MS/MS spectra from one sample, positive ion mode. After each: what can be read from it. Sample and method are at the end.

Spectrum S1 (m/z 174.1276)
71.047 Th, 6; 118.065 Th, 23 C8H8N+; 131.073 Th, 7; 132.081 Th, 103 C9H10N+; 135.961 Th, 7; 145.089 Th, 10 C10H11N+•; 145.997 Th, 8; 146.097 Th, 12 C10H12N+; 158.097 Th, 7 C11H12N+; 159.013 Th, 15; 159.105 Th, 24 C11H13N+•; 160.012 Th, 104; 174.128 Th, 999 C12H16N+ (precursor)
-> Tentatively 2,2,4-Trimethyl-1,2-dihydroquinoline, CC1=CC(C)(C)Nc2ccccc21 (C12H15N, [M+H]+). RT 21.2 min.
Structure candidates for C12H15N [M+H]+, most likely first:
- 2,2,4-Trimethyl-1,2-dihydroquinoline, CC1=CC(C)(C)Nc2ccccc21 (0.67)
- none of these (0.33)

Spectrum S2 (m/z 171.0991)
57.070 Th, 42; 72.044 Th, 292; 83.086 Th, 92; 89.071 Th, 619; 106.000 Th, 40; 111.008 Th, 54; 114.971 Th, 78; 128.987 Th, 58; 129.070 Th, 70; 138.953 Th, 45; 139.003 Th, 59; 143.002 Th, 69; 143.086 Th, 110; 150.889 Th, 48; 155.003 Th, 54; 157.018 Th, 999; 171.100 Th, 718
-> No confident match or formula. RT 21.2 min.

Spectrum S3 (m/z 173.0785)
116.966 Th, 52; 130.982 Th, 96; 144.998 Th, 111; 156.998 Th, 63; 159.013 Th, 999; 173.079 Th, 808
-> Best ion formula, uncertain: C6H14NaO4+. This ion alone may not settle the call. Much of the strong signal is not assigned to this ion. RT 21.2 min.

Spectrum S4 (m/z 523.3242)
57.070 Th, 82 C4H9+; 69.070 Th, 42 C5H9+; 71.086 Th, 76 C5H11+; 81.070 Th, 48 C6H9+; 83.086 Th, 49 C6H11+; 85.101 Th, 56 C6H13+; 95.086 Th, 67 C7H11+; 97.101 Th, 33; 109.101 Th, 54 C8H13+; 123.117 Th, 30; 159.065 Th, 84 C7H11O4+; 181.047 Th, 106 C7H10NaO4+; 265.253 Th, 32; 273.180 Th, 64; 305.245 Th, 45 C18H34NaO2+; 365.266 Th, 300 C20H38NaO4+; 381.300 Th, 227; 387.158 Th, 84; 403.282 Th, 249 C23H40NaO4+; 463.303 Th, 999 C25H44NaO6+; 523.325 Th, 400 C27H48NaO8+ (precursor)
-> Ion C27H48NaO8+, likely [M+Na]+ of C27H48O8; structure open. RT 21.3 min.
Structure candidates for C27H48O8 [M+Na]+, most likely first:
- 2,3-diacetyloxypropyl 12-acetyloxyoctadecanoate, CCCCCCC(CCCCCCCCCCC(=O)OCC(COC(C)=O)OC(C)=O)OC(C)=O (0.30)
- 1,3-diacetyloxypropan-2-yl 12-acetyloxyoctadecanoate, CCCCCCC(CCCCCCCCCCC(=O)OC(COC(C)=O)COC(C)=O)OC(C)=O (0.13)
- CCCCCCCC(CCCCCCCCCC(=O)OCC(COC(C)=O)OC(C)=O)OC(C)=O (0.10)
- 2,3-diacetyloxypropyl 10-acetyloxyoctadecanoate, CCCCCCCCC(CCCCCCCCC(=O)OCC(COC(C)=O)OC(C)=O)OC(C)=O (0.05)
- 2,3-diacetyloxypropyl 3-acetyloxyoctadecanoate, CCCCCCCCCCCCCCCC(CC(=O)OCC(COC(C)=O)OC(C)=O)OC(C)=O (0.04)
- none of these (0.38)

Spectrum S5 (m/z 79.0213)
61.011 Th, 221 C2H5S+; 62.019 Th, 53; 62.990 Th, 23; 63.998 Th, 654; 79.021 Th, 999 C2H7OS+ (precursor)
-> Best structure, with high confidence: Dimethyl sulfoxide, C[S+](C)[O-] (C2H6OS, [M+H]+). RT 21.3 min.
Structure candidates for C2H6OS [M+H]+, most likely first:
- Dimethyl sulfoxide, C[S+](C)[O-] (0.90)
- none of these (0.10)

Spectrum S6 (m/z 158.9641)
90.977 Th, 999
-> Likely inorganic or metal-containing ion. RT 21.3 min.

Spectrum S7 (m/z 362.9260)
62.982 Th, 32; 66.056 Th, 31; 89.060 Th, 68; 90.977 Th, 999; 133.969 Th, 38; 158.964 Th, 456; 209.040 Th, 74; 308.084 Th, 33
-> Reads as salt cluster ion (C5H5O10Na6+). RT 21.3 min.

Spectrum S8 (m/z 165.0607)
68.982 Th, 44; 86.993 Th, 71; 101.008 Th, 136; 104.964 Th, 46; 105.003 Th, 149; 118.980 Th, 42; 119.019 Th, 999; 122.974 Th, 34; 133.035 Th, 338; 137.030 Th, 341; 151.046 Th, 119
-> Reads as magnesium adduct ion (MgC4H13O5+). RT 21.3 min.

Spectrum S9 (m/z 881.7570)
67.054 Th, 149 C5H7+; 69.070 Th, 197 C5H9+; 71.086 Th, 286 C5H11+; 81.070 Th, 335 C6H9+; 83.086 Th, 351 C6H11+; 85.101 Th, 165 C6H13+; 95.086 Th, 506 C7H11+; 97.101 Th, 257 C7H13+; 109.101 Th, 269 C8H13+; 121.101 Th, 122 C9H13+; 123.117 Th, 183 C9H15+; 135.117 Th, 141 C10H15+; 239.238 Th, 114 C16H31O+; 265.253 Th, 146 C18H33O+; 575.505 Th, 164; 577.520 Th, 703; 579.537 Th, 124 C37H71O4+; 597.487 Th, 126 C37H66NaO4+; 599.502 Th, 524; 603.535 Th, 258; 625.517 Th, 238 C39H70NaO4+; 881.758 Th, 999 C55H102NaO6+ (precursor)
-> Ion C55H102NaO6+, likely [M+Na]+ of C55H102O6; structure open. RT 21.4 min.

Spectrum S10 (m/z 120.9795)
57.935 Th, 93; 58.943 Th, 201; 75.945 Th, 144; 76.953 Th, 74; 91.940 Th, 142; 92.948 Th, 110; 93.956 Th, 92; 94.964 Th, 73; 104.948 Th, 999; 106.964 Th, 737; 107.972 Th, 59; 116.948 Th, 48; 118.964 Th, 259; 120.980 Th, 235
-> Likely inorganic or metal-containing ion. RT 21.4 min.

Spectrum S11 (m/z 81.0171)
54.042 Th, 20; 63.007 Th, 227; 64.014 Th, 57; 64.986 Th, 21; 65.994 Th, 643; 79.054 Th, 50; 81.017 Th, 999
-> Precursor loses H2O to 63.007. RT 21.4 min.

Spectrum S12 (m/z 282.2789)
57.070 Th, 463 C4H9+; 69.070 Th, 745 C5H9+; 71.086 Th, 373 C5H11+; 81.070 Th, 419 C6H9+; 83.086 Th, 995 C6H11+; 95.086 Th, 506 C7H11+; 97.065 Th, 260 C6H9O+; 97.101 Th, 999 C7H13+; 100.076 Th, 335 C5H10NO+; 109.101 Th, 319 C8H13+; 111.081 Th, 284 C7H11O+; 111.117 Th, 506 C8H15+; 114.092 Th, 425 C6H12NO+; 121.101 Th, 354 C9H13+; 125.096 Th, 210 C8H13O+; 128.107 Th, 229 C7H14NO+; 135.117 Th, 439 C10H15+; 149.133 Th, 360 C11H17+; 247.242 Th, 609 C18H31+; 250.178 Th, 613; 265.253 Th, 336 C18H33O+; 282.279 Th, 908 C18H36NO+ (precursor)
-> Ion C18H36NO+, likely [M+H]+ of C18H35NO; structure open. RT 21.4 min.

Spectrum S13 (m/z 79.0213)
61.011 Th, 215 C2H5S+; 62.019 Th, 53; 62.990 Th, 23; 63.998 Th, 637; 79.021 Th, 999 C2H7OS+ (precursor)
-> Best structure, with high confidence: Dimethyl sulfoxide, C[S+](C)[O-] (C2H6OS, [M+H]+). RT 21.4 min.
Structure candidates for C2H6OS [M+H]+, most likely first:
- Dimethyl sulfoxide, C[S+](C)[O-] (0.90)
- none of these (0.10)

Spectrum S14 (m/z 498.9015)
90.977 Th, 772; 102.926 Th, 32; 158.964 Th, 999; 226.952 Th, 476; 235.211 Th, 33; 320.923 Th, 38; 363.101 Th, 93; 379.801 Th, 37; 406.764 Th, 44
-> Reads as salt cluster ion (C7H3O10F6Na6+). RT 21.4 min.

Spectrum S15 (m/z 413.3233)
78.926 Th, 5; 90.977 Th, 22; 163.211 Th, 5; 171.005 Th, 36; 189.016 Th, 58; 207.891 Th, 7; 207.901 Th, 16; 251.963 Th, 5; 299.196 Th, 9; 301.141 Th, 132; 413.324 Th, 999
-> Best ion formula, uncertain: C22H46NaO5+. This ion alone may not settle the call. RT 21.5 min.

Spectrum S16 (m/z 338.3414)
57.070 Th, 623 C4H9+; 69.070 Th, 794 C5H9+; 71.086 Th, 479 C5H11+; 81.070 Th, 492 C6H9+; 83.086 Th, 992 C6H11+; 85.101 Th, 309 C6H13+; 95.086 Th, 554 C7H11+; 97.101 Th, 999 C7H13+; 100.076 Th, 314 C5H10NO+; 109.101 Th, 407 C8H13+; 111.081 Th, 322 C7H11O+; 111.117 Th, 510 C8H15+; 114.092 Th, 421 C6H12NO+; 121.101 Th, 336 C9H13+; 123.117 Th, 252 C9H15+; 125.096 Th, 230 C8H13O+; 128.107 Th, 254 C7H14NO+; 135.117 Th, 494 C10H15+; 149.133 Th, 395 C11H17+; 303.305 Th, 364 C22H39+; 321.315 Th, 271 C22H41O+; 338.342 Th, 594 C22H44NO+ (precursor)
-> Ion C22H44NO+, likely [M+H]+ of C22H43NO; structure open. RT 21.5 min.

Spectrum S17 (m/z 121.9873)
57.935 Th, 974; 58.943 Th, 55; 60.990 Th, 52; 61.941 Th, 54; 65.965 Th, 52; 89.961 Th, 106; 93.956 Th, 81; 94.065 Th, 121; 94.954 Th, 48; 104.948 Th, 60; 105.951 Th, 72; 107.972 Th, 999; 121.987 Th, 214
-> Likely inorganic or metal-containing ion. RT 21.6 min.

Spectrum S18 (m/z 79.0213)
61.011 Th, 218 C2H5S+; 62.019 Th, 54; 62.990 Th, 21; 63.998 Th, 646; 79.021 Th, 999 C2H7OS+ (precursor)
-> Best structure, with high confidence: Dimethyl sulfoxide, C[S+](C)[O-] (C2H6OS, [M+H]+). RT 21.6 min.
Structure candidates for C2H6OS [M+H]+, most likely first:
- Dimethyl sulfoxide, C[S+](C)[O-] (0.90)
- none of these (0.10)

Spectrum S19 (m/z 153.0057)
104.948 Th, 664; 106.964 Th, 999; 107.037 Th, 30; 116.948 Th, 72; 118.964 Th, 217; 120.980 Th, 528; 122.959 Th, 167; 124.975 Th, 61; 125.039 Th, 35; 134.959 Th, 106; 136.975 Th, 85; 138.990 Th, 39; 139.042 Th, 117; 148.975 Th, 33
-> Likely inorganic or metal-containing ion. RT 21.6 min.

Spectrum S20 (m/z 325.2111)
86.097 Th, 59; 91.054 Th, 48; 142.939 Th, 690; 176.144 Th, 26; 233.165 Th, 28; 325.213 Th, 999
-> By mass alone: 91.054 C7H7+, 86.097 C5H12N+. RT 21.7 min.

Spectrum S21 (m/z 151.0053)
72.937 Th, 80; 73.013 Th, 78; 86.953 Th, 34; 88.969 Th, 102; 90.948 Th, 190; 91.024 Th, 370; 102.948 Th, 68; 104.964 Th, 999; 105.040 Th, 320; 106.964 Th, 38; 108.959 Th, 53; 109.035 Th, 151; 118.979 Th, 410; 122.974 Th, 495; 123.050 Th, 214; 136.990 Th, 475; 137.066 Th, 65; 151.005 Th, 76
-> Reads as iron adduct ion (FeC3H11O3+). RT 21.7 min.

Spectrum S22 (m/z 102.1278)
56.050 Th, 10; 58.065 Th, 183 C3H8N+; 72.081 Th, 29 C4H10N+; 74.060 Th, 53; 74.097 Th, 191 C4H12N+; 96.952 Th, 11; 102.128 Th, 999 C6H16N+ (precursor)
-> [M+H]+ of C6H15N, probably Triethylamine, CCN(CC)CC. Likely class: Organonitrogen compounds. RT 21.7 min.
Structure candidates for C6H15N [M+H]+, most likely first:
- Triethylamine, CCN(CC)CC (0.76)
- none of these (0.24)

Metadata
Instrument: Q Exactive HF
Setting: river, Luxembourg monitoring
Extract: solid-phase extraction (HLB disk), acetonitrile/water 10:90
Material: river surface water
Method: LC-HRMS Q Exactive HF, positive mode
Study: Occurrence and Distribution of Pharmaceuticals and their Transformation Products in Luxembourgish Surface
